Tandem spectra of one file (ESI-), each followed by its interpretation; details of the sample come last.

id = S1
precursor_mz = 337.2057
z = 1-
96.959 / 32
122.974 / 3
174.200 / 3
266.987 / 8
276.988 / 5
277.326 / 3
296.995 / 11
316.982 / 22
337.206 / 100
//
Ion formula C16H33O5S-; adduct and structure open. Retention time: 889 s.

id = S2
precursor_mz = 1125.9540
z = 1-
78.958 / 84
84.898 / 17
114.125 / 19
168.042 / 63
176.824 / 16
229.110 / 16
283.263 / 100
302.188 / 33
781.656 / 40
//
Ion formula probably C66H130N2O9P-. This scan alone may not settle the call. Retention time: 891 s.

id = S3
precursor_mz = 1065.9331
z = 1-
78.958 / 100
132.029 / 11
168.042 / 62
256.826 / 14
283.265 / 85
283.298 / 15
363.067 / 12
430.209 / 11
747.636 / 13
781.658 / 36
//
Ion formula probably C64H126N2O7P-. Another ion of the same compound would help confirm this. Retention time: 892 s.

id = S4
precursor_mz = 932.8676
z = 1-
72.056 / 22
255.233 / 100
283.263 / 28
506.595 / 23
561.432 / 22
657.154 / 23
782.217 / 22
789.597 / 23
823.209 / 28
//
Ion formula probably C59H114NO6-. This scan alone may not settle the call. Much of the strong signal is not assigned to this ion. Retention time: 893 s.

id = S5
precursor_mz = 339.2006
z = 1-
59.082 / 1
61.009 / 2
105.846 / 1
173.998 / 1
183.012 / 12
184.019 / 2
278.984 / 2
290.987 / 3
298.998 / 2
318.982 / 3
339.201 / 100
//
Likely formula C19H32O3S ([M-H]-, ion C19H31O3S-). Retention time: 895 s.

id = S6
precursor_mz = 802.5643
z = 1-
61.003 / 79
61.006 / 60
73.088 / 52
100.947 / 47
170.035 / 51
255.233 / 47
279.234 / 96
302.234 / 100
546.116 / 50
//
Probably PC 34:2, C42H80NO8P, as [M+HCOO]-. This scan alone may not settle the call. Retention time: 896 s.

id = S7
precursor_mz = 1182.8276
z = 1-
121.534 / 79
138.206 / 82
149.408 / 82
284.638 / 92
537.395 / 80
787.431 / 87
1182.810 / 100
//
Ion formula probably C62H108N11O11-. Another ion of the same compound would help confirm this. Much of the strong signal is not assigned to this ion. Retention time: 905 s.

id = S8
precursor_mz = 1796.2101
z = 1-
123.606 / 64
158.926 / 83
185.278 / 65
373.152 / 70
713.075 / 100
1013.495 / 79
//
Ion formula probably C94H177N2O25P2-. Much of the strong signal is not assigned to this ion. Retention time: 906 s.

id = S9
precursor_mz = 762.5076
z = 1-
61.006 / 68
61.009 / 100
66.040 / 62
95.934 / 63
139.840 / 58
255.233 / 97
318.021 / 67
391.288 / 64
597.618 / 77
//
Fragments: 391.288 C24H39O4-, 255.233 C16H31O2-. Tentatively the lipid PE 38:6 (C43H74NO8P, [M-H]-). Much of the strong signal is not assigned to this ion. Retention time: 909 s.

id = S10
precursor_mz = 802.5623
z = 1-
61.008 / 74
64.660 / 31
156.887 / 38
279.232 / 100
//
Ion formula probably C43H81NO10P-. Retention time: 909 s.

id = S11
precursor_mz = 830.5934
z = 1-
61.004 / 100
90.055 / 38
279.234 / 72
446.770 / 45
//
Ion formula probably C45H85NO10P-. Much of the strong signal is not assigned to this ion. Retention time: 909 s.

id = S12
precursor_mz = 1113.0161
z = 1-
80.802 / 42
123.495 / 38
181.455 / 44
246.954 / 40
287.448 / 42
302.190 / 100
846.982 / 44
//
Ion formula probably C71H134NO7-. This scan alone may not settle the call. Much of the strong signal is not assigned to this ion. Retention time: 910 s.

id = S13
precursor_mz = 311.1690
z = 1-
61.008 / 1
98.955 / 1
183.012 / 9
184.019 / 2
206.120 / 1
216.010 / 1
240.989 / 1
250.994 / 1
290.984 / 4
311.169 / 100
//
Ion formula C17H27O3S-; adduct and structure open. Retention time: 913 s.

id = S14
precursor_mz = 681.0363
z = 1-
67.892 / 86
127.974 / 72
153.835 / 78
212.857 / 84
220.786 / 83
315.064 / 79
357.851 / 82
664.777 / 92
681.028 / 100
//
Reads as inorganic or metal-containing ion. Retention time: 918 s.

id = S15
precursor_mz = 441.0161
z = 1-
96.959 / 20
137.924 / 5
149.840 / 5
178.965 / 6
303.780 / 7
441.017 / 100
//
Reads as inorganic or metal-containing ion. Retention time: 918 s.

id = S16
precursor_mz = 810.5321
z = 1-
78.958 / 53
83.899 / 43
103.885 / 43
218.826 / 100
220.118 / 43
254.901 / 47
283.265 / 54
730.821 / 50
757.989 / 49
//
Ion formula probably C44H77NO10P-. This scan alone may not settle the call. Much of the strong signal is not assigned to this ion. Retention time: 922 s.

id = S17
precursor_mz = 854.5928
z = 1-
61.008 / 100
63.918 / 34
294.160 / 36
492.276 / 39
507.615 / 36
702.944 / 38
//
Likely formula C45H82NO8P ([M+CH3COO]-, ion C47H85NO10P-). Retention time: 924 s.

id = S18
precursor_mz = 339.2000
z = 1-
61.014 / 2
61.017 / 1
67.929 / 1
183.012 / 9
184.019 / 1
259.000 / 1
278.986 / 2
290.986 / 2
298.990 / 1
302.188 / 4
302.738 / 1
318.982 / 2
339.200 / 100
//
Likely formula C19H32O3S ([M-H]-, ion C19H31O3S-). Retention time: 928 s.

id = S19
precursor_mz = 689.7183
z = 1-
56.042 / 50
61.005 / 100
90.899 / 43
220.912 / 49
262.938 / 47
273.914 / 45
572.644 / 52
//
Reads as inorganic or metal-containing ion. Retention time: 929 s.

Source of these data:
Organism or sample type: Mus musculus
MS platform: Thermo Q Exactive HF-X Orbitrap
Method: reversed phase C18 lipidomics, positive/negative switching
Genotype: wild type
Extract: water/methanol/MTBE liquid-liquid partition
Material: liver
Strain: C57BL/6J
This injection: experimental factor(s): p53 +/+
Project: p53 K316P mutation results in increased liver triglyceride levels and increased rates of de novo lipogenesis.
